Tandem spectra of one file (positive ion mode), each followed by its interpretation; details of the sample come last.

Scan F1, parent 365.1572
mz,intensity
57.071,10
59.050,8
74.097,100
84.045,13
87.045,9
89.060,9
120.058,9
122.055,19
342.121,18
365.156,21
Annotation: The ion is C14H30KO8+. Another ion of the same compound would help confirm this. Some main peaks are unassigned, so the spectrum may be mixed. RT 1.6 min.

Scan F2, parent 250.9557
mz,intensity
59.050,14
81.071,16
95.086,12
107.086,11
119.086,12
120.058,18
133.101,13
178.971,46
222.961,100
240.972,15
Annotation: Likely inorganic or metal-containing ion. A better scan would help confirm this. RT 1.7 min.

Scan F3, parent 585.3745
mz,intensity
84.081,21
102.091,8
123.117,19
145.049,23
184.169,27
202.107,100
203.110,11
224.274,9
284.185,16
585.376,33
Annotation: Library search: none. Formula: undetermined. Small ions: 123.117 C9H15+, 102.091 C5H12NO+, 84.081 C5H10N+. Possible markers: 84.081 (lysine or pipecolate immonium). RT 1.7 min.

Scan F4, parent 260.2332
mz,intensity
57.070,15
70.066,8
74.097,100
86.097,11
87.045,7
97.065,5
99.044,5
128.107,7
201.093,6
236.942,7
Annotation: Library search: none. Candidate ion formulas, none certain: C13H30N3O2+, score 0.23. Small ions: 128.107 C7H14NO+, 87.045 C4H7O2+, 86.097 C5H12N+, 74.097 C4H12N+. RT 1.7 min.

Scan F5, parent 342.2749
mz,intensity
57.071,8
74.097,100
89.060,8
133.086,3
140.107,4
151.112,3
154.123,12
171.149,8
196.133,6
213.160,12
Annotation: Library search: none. Candidate ion formulas, none certain: C18H36N3O3+, score 0.57. Top candidate: [M+H]+ of C18H35N3O3. Under C18H36N3O3+: peaks explained: 213.160 C11H21N2O2+, 196.133 C11H18NO2+, 171.149 C9H19N2O+, 154.123 C9H16NO+, 74.097 C4H12N+, 57.071 C4H9+. RT 1.7 min.

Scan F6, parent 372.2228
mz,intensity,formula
57.071,9,C4H9+
73.029,18,C3H5O2+
73.047,3,
74.097,100,
75.100,5,
89.060,23,C4H9O2+
91.058,4,
133.086,10,
139.075,4,
155.107,2,
Annotation: Ion formula probably C15H34NO9+. RT 1.7 min.

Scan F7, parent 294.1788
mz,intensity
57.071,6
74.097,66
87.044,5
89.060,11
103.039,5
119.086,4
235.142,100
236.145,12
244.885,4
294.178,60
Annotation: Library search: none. Formula: undetermined. Small ions: 89.060 C4H9O2+, 74.097 C4H12N+. RT 1.7 min.

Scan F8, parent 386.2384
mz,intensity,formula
57.071,10,C4H9+
73.029,8,C3H5O2+
74.097,100,
75.100,4,
87.045,7,C4H7O2+
89.060,16,C4H9O2+
103.039,13,C4H7O3+
133.086,7,
194.117,3,
370.019,4,
Annotation: Ion formula probably C16H36NO9+. RT 1.7 min.

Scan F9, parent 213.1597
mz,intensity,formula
60.045,10,C2H6NO+
81.071,14,C6H9+
92.050,11,C6H6N+
95.086,10,C7H11+
109.101,11,C8H13+
131.060,17,
137.096,10,C9H13O+ (loss of C2H8N2O)
147.055,17,
154.123,100,C9H16NO+ (loss of C2H5NO)
171.149,19,C9H19N2O+ (loss of C2H2O)
Annotation: Ion formula probably C11H21N2O2+. RT 1.8 min.

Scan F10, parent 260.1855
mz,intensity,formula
57.070,13,C4H9+
70.065,20,C4H8N+
74.097,100,C4H12N+
86.060,17,C4H8NO+
95.086,17,C7H11+
97.065,14,C6H9O+
119.085,15,C9H11+
120.081,17,C8H10N+
219.154,21,
236.940,29,
Annotation: Ion formula probably C13H26NO4+. RT 1.8 min.

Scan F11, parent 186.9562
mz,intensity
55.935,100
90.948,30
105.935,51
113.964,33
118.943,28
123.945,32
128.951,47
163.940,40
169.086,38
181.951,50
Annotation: Likely inorganic or metal-containing ion. RT 1.8 min.

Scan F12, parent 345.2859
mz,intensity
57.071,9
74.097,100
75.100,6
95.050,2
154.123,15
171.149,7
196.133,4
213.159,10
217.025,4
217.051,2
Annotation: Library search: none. Candidate ion formulas, none certain: C17H37N4O3+, score 0.51. Top candidate: [M+H]+ of C17H36N4O3. Under C17H37N4O3+: fragments: 213.159 C11H21N2O2+, 171.149 C9H19N2O+, 154.123 C9H16NO+, 74.097 C4H12N+, 57.071 C4H9+. RT 1.8 min.

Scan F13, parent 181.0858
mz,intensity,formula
72.938,38,
93.070,36,C7H9+ (loss of C3H4O3)
95.086,35,C7H11+ (loss of C3H2O3)
99.044,35,C5H7O2+ (loss of C5H6O)
113.964,100,
123.081,58,C8H11O+ (loss of C2H2O2)
135.080,44,C9H11O+ (loss of CH2O2)
137.096,34,C9H13O+ (loss of CO2)
176.974,73,
181.086,49,precursor
Annotation: The ion is C10H13O3+. RT 1.8 min.

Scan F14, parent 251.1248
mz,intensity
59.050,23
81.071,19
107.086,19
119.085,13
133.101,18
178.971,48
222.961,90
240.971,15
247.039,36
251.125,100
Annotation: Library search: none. Formula: undetermined. Small ions: 107.086 C8H11+. RT 1.8 min.

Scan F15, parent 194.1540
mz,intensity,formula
60.045,100,C2H6NO+
81.070,30,C6H9+
93.070,68,C7H9+
107.086,16,C8H11+ (loss of C4H9NO)
135.081,13,C9H11O+ (loss of C3H9N)
135.117,19,C10H15+ (loss of C2H5NO)
138.066,18,
150.976,19,
151.039,23,
194.154,24,precursor
Annotation: Likely formula C12H19NO ([M+H]+, ion C12H20NO+). RT 1.8 min.

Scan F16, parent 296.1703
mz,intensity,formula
57.071,12,C4H9+
74.097,100,C4H12N+
87.045,8,C4H7O2+
89.060,10,C4H9O2+
93.070,4,C7H9+
95.086,4,C7H11+
103.039,12,C4H7O3+
131.070,5,C6H11O3+
133.086,4,
283.029,6,
Annotation: Ion formula probably C12H26NO7+. RT 1.8 min.

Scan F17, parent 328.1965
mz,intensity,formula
57.071,9,C4H9+
73.029,17,C3H5O2+
73.065,4,C4H9O+
74.097,100,C4H12N+
75.100,4,
89.060,23,C4H9O2+
117.091,3,
133.086,10,
156.139,3,
307.075,3,
Annotation: Ion formula probably C13H30NO8+. RT 1.9 min.

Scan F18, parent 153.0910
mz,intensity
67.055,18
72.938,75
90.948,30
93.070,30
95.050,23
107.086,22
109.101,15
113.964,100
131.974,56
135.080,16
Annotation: Ion formula probably C9H13O2+. Some main peaks are unassigned, so the spectrum may be mixed. RT 1.9 min.

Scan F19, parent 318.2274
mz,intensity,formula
57.071,11,C4H9+
74.097,100,C4H12N+
75.100,6,
81.070,4,
109.102,3,
120.058,17,C8H8O+•
122.055,5,
123.117,4,C9H15+
194.966,3,
222.112,4,
Annotation: Ion formula probably C16H32NO5+. A better scan would help confirm this. RT 1.9 min.

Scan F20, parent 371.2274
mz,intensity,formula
57.071,3,
73.029,5,C3H5O2+
74.097,32,
87.045,4,C4H7O2+
89.060,100,C4H9O2+
90.063,5,
91.058,3,
133.086,28,
134.089,2,
177.112,4,
Annotation: [M+H]+ of C16H34O9, probably Octaethylene glycol, OCCOCCOCCOCCOCCOCCOCCOCCO. RT 1.9 min.
Chance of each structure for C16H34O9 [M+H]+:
- Octaethylene glycol, OCCOCCOCCOCCOCCOCCOCCOCCO 0.76
- none of these 0.24

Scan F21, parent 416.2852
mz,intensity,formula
57.071,8,C4H9+
71.086,6,C5H11+
73.029,39,C3H5O2+
74.097,57,
87.045,6,C4H7O2+
89.060,100,C4H9O2+
90.064,6,
133.086,51,
177.112,10,C8H17O4+
218.778,7,
Annotation: Ion formula probably C18H42NO9+. RT 1.9 min.

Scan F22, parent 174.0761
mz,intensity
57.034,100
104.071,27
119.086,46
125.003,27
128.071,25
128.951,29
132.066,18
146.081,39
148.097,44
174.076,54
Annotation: The ion is C7H12NO4+. RT 1.9 min.

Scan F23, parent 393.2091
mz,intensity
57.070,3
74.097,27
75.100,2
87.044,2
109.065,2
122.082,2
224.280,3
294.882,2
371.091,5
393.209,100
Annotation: The ion is C16H34NaO9+. Another ion of the same compound would help confirm this. RT 1.9 min.

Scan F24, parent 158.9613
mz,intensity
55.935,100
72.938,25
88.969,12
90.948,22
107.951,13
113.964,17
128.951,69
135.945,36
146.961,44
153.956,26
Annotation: Likely inorganic or metal-containing ion. RT 1.9 min.

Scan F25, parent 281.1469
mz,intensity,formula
59.050,6,C3H7O+
74.097,17,C4H12N+
81.070,6,C6H9+
89.060,17,C4H9O2+
99.045,5,C5H7O2+
107.086,6,C8H11+
165.091,6,C10H13O2+
222.110,72,C10H17NNaO3+ (loss of C2H5NO)
223.114,11,
281.147,100,precursor
Annotation: Ion formula probably C12H22N2NaO4+. A better scan would help confirm this. RT 1.9 min.
Chance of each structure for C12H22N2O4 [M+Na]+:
- Lorbamate, CCCC(C)(COC(N)=O)COC(=O)NC1CC1 0.13
- none of these 0.87

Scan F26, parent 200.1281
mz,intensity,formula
95.086,22,C7H11+
97.101,11,C7H13+
100.112,25,C6H14N+
123.080,8,C8H11O+ (loss of C2H7NO2)
128.951,8,
140.107,100,C8H14NO+ (loss of C2H4O2)
141.111,10,
142.159,45,
158.117,20,C8H16NO2+ (loss of C2H2O)
176.973,12,
Annotation: Likely formula C10H17NO3 ([M+H]+, ion C10H18NO3+). RT 1.9 min.

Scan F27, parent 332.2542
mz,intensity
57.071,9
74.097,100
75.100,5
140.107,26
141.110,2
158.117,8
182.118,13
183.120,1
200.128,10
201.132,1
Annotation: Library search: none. Candidate ion formulas, none certain: C16H34N3O4+, score 0.83. Top candidate: [M+H]+ of C16H33N3O4. Under C16H34N3O4+: fragments: 200.128 C10H18NO3+, 182.118 C10H16NO2+, 158.117 C8H16NO2+, 140.107 C8H14NO+, 74.097 C4H12N+, 57.071 C4H9+. RT 2.0 min.

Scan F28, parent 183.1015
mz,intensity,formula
72.938,25,
95.086,25,C7H11+ (loss of C3H4O3)
99.044,25,C5H7O2+ (loss of C5H8O)
113.964,70,
123.081,48,C8H11O+ (loss of C2H4O2)
125.060,27,C7H9O2+ (loss of C3H6O)
131.974,26,
137.096,31,C9H13O+ (loss of CH2O2)
165.091,36,C10H13O2+ (loss of H2O)
183.102,100,precursor
Annotation: Likely formula C10H14O3 ([M+H]+, ion C10H15O3+). RT 2.0 min.

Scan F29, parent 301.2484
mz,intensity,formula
57.071,9,C4H9+
74.097,100,C4H12N+
75.100,5,
86.097,6,C5H12N+
107.086,4,C8H11+
120.056,14,
123.117,8,C9H15+
169.122,4,C10H17O2+
204.113,14,
274.932,3,
Annotation: Ion formula probably C16H33N2O3+. The call may need more than this one scan. RT 2.0 min.
Chance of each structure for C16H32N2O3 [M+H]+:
- Lys-C10:0, CCCCCCCCCC(=O)NC(CCCCN)C(=O)O 0.30
- none of these 0.70

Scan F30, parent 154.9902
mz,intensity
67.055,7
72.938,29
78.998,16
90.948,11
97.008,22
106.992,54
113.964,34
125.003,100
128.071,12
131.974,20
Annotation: Reads as iron adduct ion (FeC4H7N2O+). A better scan would help confirm this. RT 2.0 min.

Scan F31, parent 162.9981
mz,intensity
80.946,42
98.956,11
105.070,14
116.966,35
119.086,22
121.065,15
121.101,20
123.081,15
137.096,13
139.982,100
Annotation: Likely inorganic or metal-containing ion. A better scan would help confirm this. RT 2.0 min.

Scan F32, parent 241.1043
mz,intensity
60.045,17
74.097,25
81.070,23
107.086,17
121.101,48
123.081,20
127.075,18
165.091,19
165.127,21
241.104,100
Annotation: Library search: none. Formula: undetermined. Small ions: 127.075 C7H11O2+, 81.070 C6H9+. RT 2.0 min.

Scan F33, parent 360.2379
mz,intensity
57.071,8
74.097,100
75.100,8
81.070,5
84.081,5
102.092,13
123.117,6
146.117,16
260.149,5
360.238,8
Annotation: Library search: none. Candidate ion formulas, none certain: C18H34NO6+, score 0.75. Under C18H34NO6+: fragments: 260.149 C12H22NO5+, 146.117 C7H16NO2+, 123.117 C9H15+, 102.092 C5H12NO+, 84.081 C5H10N+, 81.070 C6H9+, 74.097 C4H12N+, 57.071 C4H9+. RT 2.0 min.

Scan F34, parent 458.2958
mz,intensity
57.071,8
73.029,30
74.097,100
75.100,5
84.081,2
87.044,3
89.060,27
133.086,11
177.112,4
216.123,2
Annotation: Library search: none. Candidate ion formulas, none certain: C20H44NO10+, score 0.88. Under C20H44NO10+: fragment formulas: 89.060 C4H9O2+, 73.029 C3H5O2+, 57.071 C4H9+. RT 2.0 min.

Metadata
Source given for the study: environmental samples
MS platform: Q Exactive HF
Preparation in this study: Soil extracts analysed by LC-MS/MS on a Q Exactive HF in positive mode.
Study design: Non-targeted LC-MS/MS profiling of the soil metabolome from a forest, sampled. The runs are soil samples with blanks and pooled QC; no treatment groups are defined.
Method: positive mode LC-MS/MS, Q Exactive HF
Material: forest soil
Setting: forest
Study: Tuebingen Forest Soil Meta-Metabolome
Keywords: Soil, Meta-Metabolome
